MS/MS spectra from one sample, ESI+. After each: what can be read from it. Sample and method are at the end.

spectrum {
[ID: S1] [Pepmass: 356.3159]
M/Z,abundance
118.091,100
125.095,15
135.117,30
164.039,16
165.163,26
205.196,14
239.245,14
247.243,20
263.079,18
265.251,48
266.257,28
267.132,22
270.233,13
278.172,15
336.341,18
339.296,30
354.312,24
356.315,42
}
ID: Tentative composition C21H42NO3+. Much of the strong signal is not assigned to this ion. Eluted at 10.0 min.

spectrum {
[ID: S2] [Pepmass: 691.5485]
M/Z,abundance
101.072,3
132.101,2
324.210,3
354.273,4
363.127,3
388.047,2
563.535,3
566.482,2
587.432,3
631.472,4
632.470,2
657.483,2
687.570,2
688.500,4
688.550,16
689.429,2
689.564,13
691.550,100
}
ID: Low-mass fragments fit 101.072 C4H9N2O+. No formula scored well. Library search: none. Eluted at 13.9 min.

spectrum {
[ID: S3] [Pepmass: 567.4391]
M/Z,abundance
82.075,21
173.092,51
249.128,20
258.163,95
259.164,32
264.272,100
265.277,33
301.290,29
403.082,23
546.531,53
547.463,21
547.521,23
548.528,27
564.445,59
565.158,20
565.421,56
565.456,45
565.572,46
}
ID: Low-mass fragments fit 173.092 C7H13N2O3+. No formula scored well. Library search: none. Eluted at 14.0 min.

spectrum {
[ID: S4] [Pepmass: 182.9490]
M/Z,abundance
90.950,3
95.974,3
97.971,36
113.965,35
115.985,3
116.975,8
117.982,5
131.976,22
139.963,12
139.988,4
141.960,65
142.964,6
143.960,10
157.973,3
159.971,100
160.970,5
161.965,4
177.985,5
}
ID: Reads as inorganic or metal-containing ion. Eluted at 15.0 min.

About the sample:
Sample origin: Mus musculus
Mass spectrometer: maXis
Sample metadata: treatment: high-fat diet; material: feces; method: reverse phase C18, ESI positive, maXis Impact HD; health: Colon, NASH, obese, CD8KO; time: 11 months; extract: ethanol-water (9:1); strain: C57Bl/6; antibiotics: none; genotype: Cd8a knockout
Study: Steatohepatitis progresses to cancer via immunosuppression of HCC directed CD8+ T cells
